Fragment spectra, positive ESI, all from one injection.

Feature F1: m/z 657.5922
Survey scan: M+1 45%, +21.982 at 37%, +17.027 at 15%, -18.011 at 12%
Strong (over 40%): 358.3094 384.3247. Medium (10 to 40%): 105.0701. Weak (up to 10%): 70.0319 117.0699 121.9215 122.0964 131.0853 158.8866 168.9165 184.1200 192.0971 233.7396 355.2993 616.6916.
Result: Tentative composition C42H77N2O3+. Elutes at 12.7 min. CE 30.

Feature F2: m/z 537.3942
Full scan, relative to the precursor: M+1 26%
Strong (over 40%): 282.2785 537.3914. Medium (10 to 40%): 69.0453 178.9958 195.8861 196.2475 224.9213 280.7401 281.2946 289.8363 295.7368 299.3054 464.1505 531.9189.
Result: By mass alone: 69.0453 C3H5N2+. Tentative formulas, best first: C26H58N4O3PS+ 0.20. Elutes at 12.7 min. CE 30.

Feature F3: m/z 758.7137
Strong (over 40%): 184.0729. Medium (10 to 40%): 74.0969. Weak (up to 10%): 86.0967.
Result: Tentative formulas, best first: C46H97NO4P+ 0.59. The first would be C46H96NO4P as [M+H]+. If C46H97NO4P+: peaks explained: 184.0729 C5H15NO4P+, 86.0967 C5H12N+, 74.0969 C4H12N+. The spectrum may be mixed. Elutes at 12.7 min. CE 30.

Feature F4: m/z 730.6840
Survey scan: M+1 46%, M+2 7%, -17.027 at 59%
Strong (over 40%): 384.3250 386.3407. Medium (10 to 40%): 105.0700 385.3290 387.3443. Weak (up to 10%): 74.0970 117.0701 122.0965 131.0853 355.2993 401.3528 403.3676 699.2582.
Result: By mass alone: 131.0853 C10H11+, 122.0965 C8H12N+, 117.0701 C9H9+, 105.0700 C8H9+, 74.0970 C4H12N+. Tentative formulas, best first: C44H93NO4P+ 0.17. Elutes at 12.7 min. CE 30.

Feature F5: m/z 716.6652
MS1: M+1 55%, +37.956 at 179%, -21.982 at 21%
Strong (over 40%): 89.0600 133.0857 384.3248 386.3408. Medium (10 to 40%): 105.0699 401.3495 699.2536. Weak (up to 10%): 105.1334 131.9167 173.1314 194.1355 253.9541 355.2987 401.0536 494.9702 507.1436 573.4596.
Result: By mass alone: 133.0857 C6H13O3+, 105.0699 C8H9+, 89.0600 C4H9O2+. Elutes at 12.7 min. CE 30.

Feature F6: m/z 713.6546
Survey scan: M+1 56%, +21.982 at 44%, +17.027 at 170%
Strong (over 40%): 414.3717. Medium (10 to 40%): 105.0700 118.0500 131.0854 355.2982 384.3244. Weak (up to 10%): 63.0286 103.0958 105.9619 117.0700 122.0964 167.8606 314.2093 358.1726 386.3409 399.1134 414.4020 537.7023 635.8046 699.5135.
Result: By mass alone: 131.0854 C10H11+, 122.0964 C8H12N+, 118.0500 C4H8NO3+, 117.0700 C9H9+, 105.0700 C8H9+. Tentative formulas, best first: C44H90O4P+ 0.09. Elutes at 12.7 min. CE 30.

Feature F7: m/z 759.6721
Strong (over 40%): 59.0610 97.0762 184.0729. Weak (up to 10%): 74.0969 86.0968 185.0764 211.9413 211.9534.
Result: By mass alone: 97.0762 C5H9N2+, 86.0968 C5H12N+, 74.0969 C4H12N+. The spectrum may be mixed. Elutes at 12.7 min. CE 30.

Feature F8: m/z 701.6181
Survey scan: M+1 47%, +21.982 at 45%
Strong (over 40%): 384.3250. Medium (10 to 40%): 105.0700 [C8H9+] 131.0853 [C10H11+] 355.2986 401.3516. Weak (up to 10%): 117.0699 [C9H9+] 367.2991 [C26H39O+].
Result: Tentative composition C44H81N2O4+. Likely class: Fatty Acyls. Estimated probability 0.67. Elutes at 12.7 min. CE 30.
Chance of each structure for C44H80N2O4 [M+H]+: CCCCCCC(O)CCCCCCCCCCC(=O)NCc1cccc(CNC(=O)CCCCCCCCCCC(O)CCCCCC)c1 (0.51) | not listed (0.49)

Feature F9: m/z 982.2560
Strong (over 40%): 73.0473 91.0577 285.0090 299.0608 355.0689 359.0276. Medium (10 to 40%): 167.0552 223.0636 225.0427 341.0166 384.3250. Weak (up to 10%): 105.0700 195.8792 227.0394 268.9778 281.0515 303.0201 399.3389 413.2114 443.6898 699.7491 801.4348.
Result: Likely siloxane background ion. Estimated probability 0.95. Elutes at 12.7 min. CE 30.

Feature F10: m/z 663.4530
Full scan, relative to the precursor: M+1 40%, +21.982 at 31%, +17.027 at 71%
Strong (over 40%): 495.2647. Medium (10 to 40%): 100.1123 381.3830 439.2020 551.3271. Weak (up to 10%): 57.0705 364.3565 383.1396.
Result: Tentative composition C42H64O4P+. This spectrum alone may not be enough to confirm it. Elutes at 12.7 min. CE 30.

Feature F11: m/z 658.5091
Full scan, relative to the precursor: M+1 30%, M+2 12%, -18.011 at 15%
Strong (over 40%): 89.0600 [C4H9O2+] 133.0857 [C6H13O3+]. Medium (10 to 40%): 105.0701 [C8H9+] 177.1121 [C8H17O4+] 358.3096 359.3135 385.3292. Weak (up to 10%): 87.0444 [C4H7O2+] 142.8278 150.0318 248.8914 333.3144 384.3249.
Result: C33H72NO11+; most likely C33H68O11 as [M+NH4]+. No structure assigned. Likely class: Organooxygen compounds. Estimated probability 0.74. Elutes at 12.7 min. CE 30.
Chance of each structure for C33H68O11 [M+NH4]+: C13-Alcohol-10-ethoxylate, CCCCCCCCCCCCCOCCOCCOCCOCCOCCOCCOCCOCCOCCOCCO (0.11) | CCCCCCCCCCCC(C)OCCOCCOCCOCCOCCOCCOCCOCCOCCOCCO (0.11) | CC(C)CCCCCCCCCCOCCOCCOCCOCCOCCOCCOCCOCCOCCOCCO (0.05) | not listed (0.73)

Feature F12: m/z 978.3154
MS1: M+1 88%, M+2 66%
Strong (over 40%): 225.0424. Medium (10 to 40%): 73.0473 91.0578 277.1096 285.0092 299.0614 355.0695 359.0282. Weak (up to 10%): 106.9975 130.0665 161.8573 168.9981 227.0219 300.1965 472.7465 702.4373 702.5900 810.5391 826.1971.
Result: Likely siloxane background ion. Estimated probability 0.95. Elutes at 12.7 min. CE 30.

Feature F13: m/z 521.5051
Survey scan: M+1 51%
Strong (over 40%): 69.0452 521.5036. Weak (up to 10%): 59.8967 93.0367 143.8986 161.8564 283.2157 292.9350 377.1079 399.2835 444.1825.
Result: By mass alone: 69.0452 C3H5N2+. Tentative formulas, best first: C33H65N2O2+ 0.12. Elutes at 12.7 min. CE 30.

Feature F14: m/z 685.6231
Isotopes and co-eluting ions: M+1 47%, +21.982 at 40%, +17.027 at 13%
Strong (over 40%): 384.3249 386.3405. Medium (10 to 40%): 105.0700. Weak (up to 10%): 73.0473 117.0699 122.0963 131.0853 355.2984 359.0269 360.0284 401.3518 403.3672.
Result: Tentative composition C44H81N2O3+. Elutes at 12.7 min. CE 30.

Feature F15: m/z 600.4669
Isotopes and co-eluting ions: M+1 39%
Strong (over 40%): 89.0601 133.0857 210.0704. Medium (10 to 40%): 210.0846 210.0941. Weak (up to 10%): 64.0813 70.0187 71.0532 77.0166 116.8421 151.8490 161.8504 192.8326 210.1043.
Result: Composition C30H66NO10+; not identified further. This scan alone may not settle the call. Some main peaks are unassigned, so the spectrum may be mixed. Elutes at 12.7 min. CE 30.

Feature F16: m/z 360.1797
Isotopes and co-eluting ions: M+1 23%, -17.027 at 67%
Strong (over 40%): 163.0750 [C10H11O2+]. Medium (10 to 40%): 105.0337 [C7H5O+]. Weak (up to 10%): 56.9690 125.9190 174.0147.
Result: Tentative composition C20H26NO5+. Estimated probability 0.85. Elutes at 12.7 min. CE 30.
Chance of each structure for C20H22O5 [M+NH4]+: Di(propylene glycol) dibenzoate, CC(COCC(C)OC(=O)c1ccccc1)OC(=O)c1ccccc1 (0.36) | 2-(2-benzoyloxypropoxy)propyl benzoate, CC(COC(=O)c1ccccc1)OCC(C)OC(=O)c1ccccc1 (0.05) | not listed (0.59)

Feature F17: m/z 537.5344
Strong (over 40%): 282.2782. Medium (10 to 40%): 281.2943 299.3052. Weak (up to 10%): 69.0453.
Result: Composition C34H69N2O2+; not identified further. The spectrum may be mixed. Elutes at 12.7 min. CE 30.

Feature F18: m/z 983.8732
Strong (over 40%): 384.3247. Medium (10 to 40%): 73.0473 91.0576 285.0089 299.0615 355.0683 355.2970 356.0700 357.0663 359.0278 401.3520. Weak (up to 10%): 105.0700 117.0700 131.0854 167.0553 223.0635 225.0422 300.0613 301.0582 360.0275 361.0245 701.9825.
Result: By mass alone: 131.0854 C10H11+, 117.0700 C9H9+, 105.0700 C8H9+. The spectrum may be mixed. Elutes at 12.7 min. CE 30.

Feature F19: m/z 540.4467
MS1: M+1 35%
Strong (over 40%): 89.0600 133.0857 210.2545. Medium (10 to 40%): 177.1122 210.2419 540.4497 [C28H62NO8+ precursor]. Weak (up to 10%): 61.0863 63.9434 95.0123 [C5H3O2+] 107.9361 109.0610 368.8440 498.4054.
Result: Tentative composition C28H62NO8+. This spectrum alone may not be enough to confirm it. Estimated probability 0.77. Elutes at 12.8 min. CE 30.
Chance of each structure for C28H58O8 [M+NH4]+: Poly THF n7, OCCCCOCCCCOCCCCOCCCCOCCCCOCCCCOCCCCO (0.16) | not listed (0.84)

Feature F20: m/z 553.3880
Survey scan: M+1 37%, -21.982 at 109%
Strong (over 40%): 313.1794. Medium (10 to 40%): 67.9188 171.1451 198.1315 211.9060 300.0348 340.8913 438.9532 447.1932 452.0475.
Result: Composition C30H58NaO5S+; not identified further. This ion alone may not settle the call. Some main peaks are unassigned, so the spectrum may be mixed. Elutes at 12.8 min. CE 30.

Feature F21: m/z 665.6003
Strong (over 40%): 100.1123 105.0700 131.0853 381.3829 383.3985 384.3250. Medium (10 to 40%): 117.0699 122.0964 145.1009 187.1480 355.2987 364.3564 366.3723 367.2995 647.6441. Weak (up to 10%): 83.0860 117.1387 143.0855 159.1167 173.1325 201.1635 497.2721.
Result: By mass alone: 173.1325 C13H17+, 159.1167 C12H15+, 145.1009 C11H13+, 143.0855 C11H11+, 131.0853 C10H11+, 122.0964 C8H12N+, 117.1387 C6H17N2+, 117.0699 C9H9+, 105.0700 C8H9+, 100.1123 C6H14N+, 83.0860 C6H11+. The spectrum may be mixed. Elutes at 12.8 min. CE 30.

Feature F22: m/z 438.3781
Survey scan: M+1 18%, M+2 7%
Strong (over 40%): 89.0600 133.0858. Medium (10 to 40%): 177.1123 239.1487 [C10H23O6+]. Weak (up to 10%): 59.0427 116.9520 148.9331 150.1008 273.1523 292.8577 331.0540.
Result: C23H52NO6+; most likely C23H48O6 as [M+NH4]+. No structure assigned. Likely class: Organooxygen compounds. Estimated probability 0.87. Elutes at 12.8 min. CE 30.
Chance of each structure for C23H48O6 [M+NH4]+: 2-[2-[2-[2-(2-tridecoxyethoxy)ethoxy]ethoxy]ethoxy]ethanol, CCCCCCCCCCCCCOCCOCCOCCOCCOCCO (0.13) | CCCCCCCCCCCC(C)OCCOCCOCCOCCOCCO (in silico) (0.08) | CCCCCCCC(CCCCC)OCCOCCOCCOCCOCCO (0.03) | not listed (0.76)

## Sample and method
MS platform: Thermo Q Exactive HF-X Orbitrap
Study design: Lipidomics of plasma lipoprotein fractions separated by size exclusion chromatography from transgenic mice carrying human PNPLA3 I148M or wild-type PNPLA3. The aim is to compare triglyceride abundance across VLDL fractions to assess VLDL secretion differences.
Sample metadata: method: reversed phase C30, polarity switching; run type: pooled QC; material: Blood (plasma); sample source: Plasma VLDL Fraction; chromatography: Reversed phase; Thermo Accucore C30 (150 x 2.1 mm, 2.6 µm)
Dataset: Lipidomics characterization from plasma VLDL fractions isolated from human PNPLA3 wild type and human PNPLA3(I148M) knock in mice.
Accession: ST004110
